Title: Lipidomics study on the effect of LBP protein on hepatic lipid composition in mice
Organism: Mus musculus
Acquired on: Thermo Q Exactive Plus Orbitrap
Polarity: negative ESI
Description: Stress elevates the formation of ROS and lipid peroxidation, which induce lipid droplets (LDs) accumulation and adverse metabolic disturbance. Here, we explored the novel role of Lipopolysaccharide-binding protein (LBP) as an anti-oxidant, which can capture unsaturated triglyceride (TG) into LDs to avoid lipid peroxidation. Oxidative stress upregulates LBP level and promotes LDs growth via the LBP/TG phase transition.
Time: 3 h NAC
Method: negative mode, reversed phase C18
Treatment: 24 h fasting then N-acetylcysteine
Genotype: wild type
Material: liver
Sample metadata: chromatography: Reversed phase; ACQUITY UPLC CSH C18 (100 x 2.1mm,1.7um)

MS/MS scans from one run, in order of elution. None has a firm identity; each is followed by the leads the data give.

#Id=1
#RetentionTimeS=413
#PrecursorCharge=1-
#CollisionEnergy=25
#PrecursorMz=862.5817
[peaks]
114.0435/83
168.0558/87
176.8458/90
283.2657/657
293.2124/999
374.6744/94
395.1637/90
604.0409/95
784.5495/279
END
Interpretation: Tentatively the lipid PC 36:2;O2 (C44H84NO10P, [M+HCOO]-).
Peak assignments: 293.2124 = C18H29O3- | 395.1637 = C20H28O6P- | 784.5495 = C43H79NO9P-

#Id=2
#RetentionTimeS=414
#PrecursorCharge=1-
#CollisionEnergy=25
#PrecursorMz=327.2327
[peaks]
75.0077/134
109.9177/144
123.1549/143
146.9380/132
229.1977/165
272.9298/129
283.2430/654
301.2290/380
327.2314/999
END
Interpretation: Ion formula probably C22H31O2-. Possibly formed in the source.

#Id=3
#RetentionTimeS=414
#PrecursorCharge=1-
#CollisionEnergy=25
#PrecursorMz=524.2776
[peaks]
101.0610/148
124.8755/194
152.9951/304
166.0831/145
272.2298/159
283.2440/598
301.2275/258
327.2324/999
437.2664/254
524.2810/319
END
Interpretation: Likely formula C27H44NO7P ([M-H]-, ion C27H43NO7P-).
Peak assignments: 101.0610 = C5H9O2- | 152.9951 = C3H6O5P- | 327.2324 = C22H31O2- | 524.2810 = C27H43NO7P- (precursor)

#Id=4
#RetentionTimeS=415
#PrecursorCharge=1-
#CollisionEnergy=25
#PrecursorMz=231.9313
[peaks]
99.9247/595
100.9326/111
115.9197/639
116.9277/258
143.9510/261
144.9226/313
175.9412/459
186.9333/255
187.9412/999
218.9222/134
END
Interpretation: Likely inorganic or metal-containing ion.

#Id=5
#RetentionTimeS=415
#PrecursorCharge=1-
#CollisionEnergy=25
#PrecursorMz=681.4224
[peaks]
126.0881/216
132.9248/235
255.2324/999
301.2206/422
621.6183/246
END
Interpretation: Ion formula probably C37H61O11-. Some main peaks are unassigned, so the spectrum may be mixed.

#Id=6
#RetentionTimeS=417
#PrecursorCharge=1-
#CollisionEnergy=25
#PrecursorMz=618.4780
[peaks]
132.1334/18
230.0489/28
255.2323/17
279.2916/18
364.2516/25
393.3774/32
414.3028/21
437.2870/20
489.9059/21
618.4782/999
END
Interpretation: Ion formula probably C34H68NO6S-. A better scan would help confirm this.

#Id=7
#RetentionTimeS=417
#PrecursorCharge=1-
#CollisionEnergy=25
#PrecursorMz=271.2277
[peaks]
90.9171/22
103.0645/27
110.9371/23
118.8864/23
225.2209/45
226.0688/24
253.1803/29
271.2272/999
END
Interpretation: Ion formula C16H31O3-; adduct and structure open. A better scan would help confirm this.

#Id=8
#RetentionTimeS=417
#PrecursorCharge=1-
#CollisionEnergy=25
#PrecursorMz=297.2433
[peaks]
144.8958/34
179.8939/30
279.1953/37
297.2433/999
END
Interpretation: Likely inorganic or metal-containing ion. A better scan would help confirm this.

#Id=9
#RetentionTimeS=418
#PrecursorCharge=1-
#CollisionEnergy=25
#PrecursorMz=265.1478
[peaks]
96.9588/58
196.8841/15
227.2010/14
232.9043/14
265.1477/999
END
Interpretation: Ion formula probably C12H25O4S-.

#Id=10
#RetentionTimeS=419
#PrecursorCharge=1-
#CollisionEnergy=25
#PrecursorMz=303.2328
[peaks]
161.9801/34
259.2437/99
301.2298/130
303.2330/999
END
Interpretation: Ion formula C20H31O2-; adduct and structure open. A better scan would help confirm this.

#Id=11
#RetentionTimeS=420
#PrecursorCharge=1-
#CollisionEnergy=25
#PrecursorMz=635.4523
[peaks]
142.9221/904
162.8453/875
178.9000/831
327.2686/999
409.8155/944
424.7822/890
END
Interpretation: Ion formula probably C37H63O8-. A better scan would help confirm this. Some main peaks are unassigned, so the spectrum may be mixed.

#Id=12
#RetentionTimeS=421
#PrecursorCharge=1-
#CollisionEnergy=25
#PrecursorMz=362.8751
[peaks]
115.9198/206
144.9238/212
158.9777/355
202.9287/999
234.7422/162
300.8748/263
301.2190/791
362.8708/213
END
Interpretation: Likely inorganic or metal-containing ion.

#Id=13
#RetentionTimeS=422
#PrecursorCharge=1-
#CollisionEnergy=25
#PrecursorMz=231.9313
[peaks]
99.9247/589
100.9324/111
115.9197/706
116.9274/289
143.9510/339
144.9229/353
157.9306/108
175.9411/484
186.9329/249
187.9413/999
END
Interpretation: Likely inorganic or metal-containing ion.

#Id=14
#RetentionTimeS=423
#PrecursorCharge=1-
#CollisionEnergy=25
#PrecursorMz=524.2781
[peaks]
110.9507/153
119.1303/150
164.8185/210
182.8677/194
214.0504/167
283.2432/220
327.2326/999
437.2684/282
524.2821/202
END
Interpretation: Likely formula C27H44NO7P ([M-H]-, ion C27H43NO7P-). Class: Glycerophospholipids.
Peak assignments: 214.0504 = C12H8NO3- | 283.2432 = C21H31- | 327.2326 = C22H31O2- | 437.2684 = C24H40NO4P-• | 524.2821 = C27H43NO7P- (precursor)

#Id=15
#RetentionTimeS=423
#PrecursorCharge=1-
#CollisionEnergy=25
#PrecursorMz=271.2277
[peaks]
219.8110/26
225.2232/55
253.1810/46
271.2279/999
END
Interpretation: Ion formula probably C16H31O3-.

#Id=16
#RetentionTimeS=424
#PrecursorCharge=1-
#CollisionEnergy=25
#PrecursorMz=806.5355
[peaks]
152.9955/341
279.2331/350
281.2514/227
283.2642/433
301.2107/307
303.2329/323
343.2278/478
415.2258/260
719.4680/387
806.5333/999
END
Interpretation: Likely formula C45H78NO9P ([M-H]-, ion C45H77NO9P-).
Peak assignments: 152.9955 = C3H6O5P- | 279.2331 = C18H31O2- | 283.2642 = C18H35O2- | 303.2329 = C20H31O2- | 343.2278 = C22H31O3- | 415.2258 = C21H36O6P- | 719.4680 = C44H66NO5P-• | 806.5333 = C45H77NO9P- (precursor)

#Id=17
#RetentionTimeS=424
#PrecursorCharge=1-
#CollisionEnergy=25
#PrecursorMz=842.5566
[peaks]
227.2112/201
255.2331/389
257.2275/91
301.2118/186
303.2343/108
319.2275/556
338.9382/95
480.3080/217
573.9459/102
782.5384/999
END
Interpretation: Ion formula C45H81NO11P-; adduct and structure open.

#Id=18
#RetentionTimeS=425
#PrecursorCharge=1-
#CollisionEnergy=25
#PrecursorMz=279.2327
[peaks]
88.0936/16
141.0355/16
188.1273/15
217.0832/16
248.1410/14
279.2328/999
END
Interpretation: Ion formula C18H31O2-; adduct and structure open. Possibly formed in the source.

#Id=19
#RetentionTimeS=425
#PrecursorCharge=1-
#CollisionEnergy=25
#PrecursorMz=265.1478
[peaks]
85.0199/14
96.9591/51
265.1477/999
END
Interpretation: Likely inorganic or metal-containing ion. A better scan would help confirm this.

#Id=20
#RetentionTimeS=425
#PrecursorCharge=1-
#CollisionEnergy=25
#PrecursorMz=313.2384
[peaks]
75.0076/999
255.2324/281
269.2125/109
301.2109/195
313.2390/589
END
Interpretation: Likely formula C18H34O4 ([M-H]-, ion C18H33O4-).

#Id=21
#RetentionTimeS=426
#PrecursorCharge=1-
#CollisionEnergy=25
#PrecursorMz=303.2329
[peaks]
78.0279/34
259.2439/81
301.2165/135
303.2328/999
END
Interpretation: Ion formula C20H31O2-; adduct and structure open. Possibly formed in the source.

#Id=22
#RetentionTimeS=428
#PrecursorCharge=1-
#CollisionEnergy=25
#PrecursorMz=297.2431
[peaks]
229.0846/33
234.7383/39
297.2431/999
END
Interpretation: Ion formula probably C18H33O3-. A better scan would help confirm this.

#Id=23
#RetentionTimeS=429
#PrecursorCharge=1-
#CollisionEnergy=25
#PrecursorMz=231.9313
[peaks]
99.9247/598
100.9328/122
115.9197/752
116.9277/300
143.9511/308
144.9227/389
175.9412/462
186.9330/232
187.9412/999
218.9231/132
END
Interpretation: Likely inorganic or metal-containing ion.

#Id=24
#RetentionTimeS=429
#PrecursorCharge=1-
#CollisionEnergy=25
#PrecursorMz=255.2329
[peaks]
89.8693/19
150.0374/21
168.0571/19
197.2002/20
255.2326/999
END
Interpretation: Ion formula probably C16H31O2-. Possibly formed in the source.

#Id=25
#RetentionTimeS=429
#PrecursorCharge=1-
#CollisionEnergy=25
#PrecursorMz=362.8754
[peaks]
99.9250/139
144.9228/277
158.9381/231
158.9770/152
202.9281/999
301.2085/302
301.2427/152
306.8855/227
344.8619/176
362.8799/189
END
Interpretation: Likely inorganic or metal-containing ion.

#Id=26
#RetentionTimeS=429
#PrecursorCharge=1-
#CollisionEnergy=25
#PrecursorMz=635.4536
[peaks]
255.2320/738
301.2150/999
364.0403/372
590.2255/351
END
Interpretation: Ion formula probably C37H63O8-.

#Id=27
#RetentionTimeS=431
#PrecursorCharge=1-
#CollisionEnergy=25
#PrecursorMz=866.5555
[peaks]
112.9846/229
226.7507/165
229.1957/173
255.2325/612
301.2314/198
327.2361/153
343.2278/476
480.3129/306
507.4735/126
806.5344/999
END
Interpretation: Probably PE 40:6;O, C45H78NO9P, as [M+CH3COO]-. This ion alone may not settle the call.
Peak assignments: 229.1957 = C17H25- | 255.2325 = C16H31O2- | 343.2278 = C22H31O3- | 480.3129 = C30H42NO4- | 806.5344 = C45H77NO9P-

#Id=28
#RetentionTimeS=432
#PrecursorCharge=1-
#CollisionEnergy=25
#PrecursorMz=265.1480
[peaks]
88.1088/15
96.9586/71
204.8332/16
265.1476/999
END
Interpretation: Ion formula probably C12H25O4S-.

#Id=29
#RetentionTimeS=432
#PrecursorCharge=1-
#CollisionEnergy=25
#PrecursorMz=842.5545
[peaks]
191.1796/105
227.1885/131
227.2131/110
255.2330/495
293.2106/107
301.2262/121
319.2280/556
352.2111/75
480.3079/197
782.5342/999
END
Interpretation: Probably PC 36:4;O, C44H80NO9P, as [M+HCOO]-.
Peak assignments: 191.1796 = C14H23- | 255.2330 = C16H31O2- | 319.2280 = C20H31O3- | 480.3079 = C23H47NO7P- | 782.5342 = C43H77NO9P-

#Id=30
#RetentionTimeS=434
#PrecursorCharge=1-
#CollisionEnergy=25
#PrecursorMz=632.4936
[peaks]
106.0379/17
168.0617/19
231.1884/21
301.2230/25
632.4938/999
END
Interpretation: Ion formula probably C35H70NO6S-. A better scan would help confirm this.

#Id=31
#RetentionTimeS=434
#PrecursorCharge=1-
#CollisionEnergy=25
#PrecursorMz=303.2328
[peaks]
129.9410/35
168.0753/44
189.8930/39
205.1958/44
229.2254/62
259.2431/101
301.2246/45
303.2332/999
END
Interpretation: Ion formula probably C20H31O2-. Possibly formed in the source.

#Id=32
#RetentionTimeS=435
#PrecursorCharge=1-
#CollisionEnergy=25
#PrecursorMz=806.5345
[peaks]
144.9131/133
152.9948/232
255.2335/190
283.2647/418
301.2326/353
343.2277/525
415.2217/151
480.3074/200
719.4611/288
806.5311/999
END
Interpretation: [M-H]- of PE 40:6;O, C45H78NO9P.

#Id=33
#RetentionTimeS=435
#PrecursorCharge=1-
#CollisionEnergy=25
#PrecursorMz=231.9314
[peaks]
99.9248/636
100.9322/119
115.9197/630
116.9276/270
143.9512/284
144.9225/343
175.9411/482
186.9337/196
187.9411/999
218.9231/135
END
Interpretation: Likely inorganic or metal-containing ion.

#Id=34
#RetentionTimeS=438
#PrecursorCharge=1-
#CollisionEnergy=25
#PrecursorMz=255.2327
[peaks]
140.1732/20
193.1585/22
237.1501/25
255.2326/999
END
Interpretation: Ion formula C16H31O2-; adduct and structure open. Possibly formed in the source.
